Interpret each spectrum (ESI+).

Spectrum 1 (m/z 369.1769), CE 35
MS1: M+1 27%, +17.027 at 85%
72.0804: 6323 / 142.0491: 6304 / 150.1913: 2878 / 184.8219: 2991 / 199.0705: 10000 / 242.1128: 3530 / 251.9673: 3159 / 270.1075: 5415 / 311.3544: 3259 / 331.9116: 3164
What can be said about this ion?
Best ion formula, uncertain: C26H26P+. Possibly formed in the source. Some main peaks are unassigned, so the spectrum may be mixed. Retention time: 6.0 min.

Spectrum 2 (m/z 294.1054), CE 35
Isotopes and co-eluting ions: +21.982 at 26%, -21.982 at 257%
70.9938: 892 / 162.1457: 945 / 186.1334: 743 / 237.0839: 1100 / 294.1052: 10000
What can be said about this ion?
Best ion formula, uncertain: C11H17N3NaO5+. This scan alone may not settle the call. Retention time: 6.0 min.

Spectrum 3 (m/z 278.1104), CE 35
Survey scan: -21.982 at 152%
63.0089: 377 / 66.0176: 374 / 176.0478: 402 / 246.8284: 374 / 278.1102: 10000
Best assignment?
Ion formula C11H17N3NaO4+; adduct and structure open. This ion alone may not settle the call. Retention time: 6.1 min.

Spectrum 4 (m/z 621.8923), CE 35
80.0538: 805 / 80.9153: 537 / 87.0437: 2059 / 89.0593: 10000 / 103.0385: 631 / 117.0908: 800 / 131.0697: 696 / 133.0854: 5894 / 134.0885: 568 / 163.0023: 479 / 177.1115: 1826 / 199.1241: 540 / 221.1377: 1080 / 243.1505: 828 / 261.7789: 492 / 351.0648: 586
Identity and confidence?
Unknown. The spectrum may be mixed. Retention time: 6.0 min.

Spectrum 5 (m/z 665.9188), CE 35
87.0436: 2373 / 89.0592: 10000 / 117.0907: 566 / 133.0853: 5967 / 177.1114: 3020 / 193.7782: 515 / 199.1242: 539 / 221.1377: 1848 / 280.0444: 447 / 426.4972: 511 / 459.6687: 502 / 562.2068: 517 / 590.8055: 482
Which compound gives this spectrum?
Not annotated. The spectrum may be mixed. Retention time: 6.0 min.

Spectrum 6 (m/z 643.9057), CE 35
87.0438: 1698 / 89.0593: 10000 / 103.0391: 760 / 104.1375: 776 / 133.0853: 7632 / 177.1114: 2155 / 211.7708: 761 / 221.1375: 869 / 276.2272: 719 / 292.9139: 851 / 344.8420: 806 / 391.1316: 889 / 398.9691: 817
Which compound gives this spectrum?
Unknown. The spectrum may be mixed. Retention time: 6.1 min.

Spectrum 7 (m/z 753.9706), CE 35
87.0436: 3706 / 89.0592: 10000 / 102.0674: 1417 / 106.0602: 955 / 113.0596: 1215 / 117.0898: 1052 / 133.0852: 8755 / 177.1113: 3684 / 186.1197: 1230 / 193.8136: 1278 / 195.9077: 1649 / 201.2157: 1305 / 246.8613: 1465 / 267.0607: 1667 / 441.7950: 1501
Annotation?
Not annotated. The spectrum may be mixed. Retention time: 6.1 min.

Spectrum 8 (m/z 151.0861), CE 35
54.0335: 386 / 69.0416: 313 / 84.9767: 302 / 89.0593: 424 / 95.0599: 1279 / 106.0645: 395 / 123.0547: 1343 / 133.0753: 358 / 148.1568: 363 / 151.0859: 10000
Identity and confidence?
Likely formula C8H10N2O ([M+H]+, ion C8H11N2O+). Retention time: 6.1 min.
Fragment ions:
- 54.0335 C3H4N+ (C5H7NO lost)
- 95.0599 C5H7N2+ (C3H4O lost)
- 106.0645 C7H8N+ (CH3NO lost)
- 123.0547 C6H7N2O+ (C2H4 lost)
- 133.0753 C8H9N2+ (H2O lost)
- 151.0859 C8H11N2O+ precursor

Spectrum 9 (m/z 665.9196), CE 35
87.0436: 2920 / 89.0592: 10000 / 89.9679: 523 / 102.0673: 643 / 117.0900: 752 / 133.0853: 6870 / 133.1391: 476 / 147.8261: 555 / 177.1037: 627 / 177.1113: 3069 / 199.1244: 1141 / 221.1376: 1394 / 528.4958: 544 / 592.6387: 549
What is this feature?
Unknown. The spectrum may be mixed. Retention time: 6.1 min.

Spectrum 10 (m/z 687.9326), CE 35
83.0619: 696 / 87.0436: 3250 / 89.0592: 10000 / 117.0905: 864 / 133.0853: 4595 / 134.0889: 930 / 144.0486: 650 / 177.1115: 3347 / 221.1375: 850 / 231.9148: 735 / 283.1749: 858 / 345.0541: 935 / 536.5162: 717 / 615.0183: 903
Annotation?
Not annotated. The spectrum may be mixed. Retention time: 6.0 min.

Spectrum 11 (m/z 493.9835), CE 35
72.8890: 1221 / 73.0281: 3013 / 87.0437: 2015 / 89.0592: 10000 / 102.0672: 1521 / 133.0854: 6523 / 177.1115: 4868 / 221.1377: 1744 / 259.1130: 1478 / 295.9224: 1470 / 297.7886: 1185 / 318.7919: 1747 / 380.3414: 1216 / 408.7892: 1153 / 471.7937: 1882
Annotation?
Not annotated. The spectrum may be mixed. Retention time: 6.0 min.

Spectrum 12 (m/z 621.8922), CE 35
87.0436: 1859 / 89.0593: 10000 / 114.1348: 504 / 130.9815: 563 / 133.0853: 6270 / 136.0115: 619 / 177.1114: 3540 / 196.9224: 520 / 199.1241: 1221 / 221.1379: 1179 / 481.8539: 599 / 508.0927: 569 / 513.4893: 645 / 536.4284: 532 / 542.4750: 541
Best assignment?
Not annotated. The spectrum may be mixed. Retention time: 6.0 min.

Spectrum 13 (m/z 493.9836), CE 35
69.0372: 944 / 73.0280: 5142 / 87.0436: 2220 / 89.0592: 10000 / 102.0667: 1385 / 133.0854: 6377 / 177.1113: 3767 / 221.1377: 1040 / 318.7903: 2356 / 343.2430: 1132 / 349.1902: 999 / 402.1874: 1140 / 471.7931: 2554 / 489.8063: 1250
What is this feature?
Not annotated. The spectrum may be mixed. Retention time: 6.1 min.

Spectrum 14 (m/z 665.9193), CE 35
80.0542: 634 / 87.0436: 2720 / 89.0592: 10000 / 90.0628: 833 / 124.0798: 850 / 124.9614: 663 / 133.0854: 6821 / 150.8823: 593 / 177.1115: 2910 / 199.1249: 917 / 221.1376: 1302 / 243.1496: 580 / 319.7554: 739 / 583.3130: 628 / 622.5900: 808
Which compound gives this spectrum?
No annotation. The spectrum may be mixed. Retention time: 6.0 min.

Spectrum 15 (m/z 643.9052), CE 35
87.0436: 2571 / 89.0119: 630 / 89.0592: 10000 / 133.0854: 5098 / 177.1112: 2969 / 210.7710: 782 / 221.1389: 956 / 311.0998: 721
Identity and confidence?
Unknown. The spectrum may be mixed. Retention time: 6.0 min.

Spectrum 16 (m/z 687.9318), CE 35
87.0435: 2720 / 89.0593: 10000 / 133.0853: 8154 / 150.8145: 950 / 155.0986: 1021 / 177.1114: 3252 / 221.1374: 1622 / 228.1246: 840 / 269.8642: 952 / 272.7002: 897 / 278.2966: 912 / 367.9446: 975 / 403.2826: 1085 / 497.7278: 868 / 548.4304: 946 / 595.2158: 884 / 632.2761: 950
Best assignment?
Unassigned. The spectrum may be mixed. Retention time: 6.0 min.

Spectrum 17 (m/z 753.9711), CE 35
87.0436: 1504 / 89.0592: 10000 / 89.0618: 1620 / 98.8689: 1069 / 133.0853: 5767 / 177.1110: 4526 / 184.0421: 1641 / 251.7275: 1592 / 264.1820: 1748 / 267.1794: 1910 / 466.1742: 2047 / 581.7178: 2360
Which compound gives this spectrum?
No confident match or formula. The spectrum may be mixed. Retention time: 6.0 min.

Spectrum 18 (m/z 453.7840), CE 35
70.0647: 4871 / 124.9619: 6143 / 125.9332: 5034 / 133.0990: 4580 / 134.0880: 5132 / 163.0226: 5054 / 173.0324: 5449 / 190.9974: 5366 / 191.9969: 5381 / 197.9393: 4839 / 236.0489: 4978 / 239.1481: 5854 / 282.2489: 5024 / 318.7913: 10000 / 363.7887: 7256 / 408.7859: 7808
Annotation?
Reads as inorganic or metal-containing ion. This scan alone may not settle the call. The spectrum may be mixed. Retention time: 6.0 min.

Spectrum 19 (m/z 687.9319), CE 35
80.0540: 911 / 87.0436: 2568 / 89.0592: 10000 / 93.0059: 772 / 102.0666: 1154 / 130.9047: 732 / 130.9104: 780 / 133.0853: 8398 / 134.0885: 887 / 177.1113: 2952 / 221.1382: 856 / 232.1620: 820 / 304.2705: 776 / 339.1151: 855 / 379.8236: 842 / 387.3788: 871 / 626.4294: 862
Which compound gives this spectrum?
Unassigned. The spectrum may be mixed. Retention time: 6.1 min.

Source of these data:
Source: Homo sapiens
Mass spectrometer: Obitrap ID-X Tribrid
Time: 790 days post-mortem
Decomposition stage: Skeletonised
Method: HILIC, positive ESI, metabolomics
Clinical group: deceased body donor
Material: tibial bone
Dataset: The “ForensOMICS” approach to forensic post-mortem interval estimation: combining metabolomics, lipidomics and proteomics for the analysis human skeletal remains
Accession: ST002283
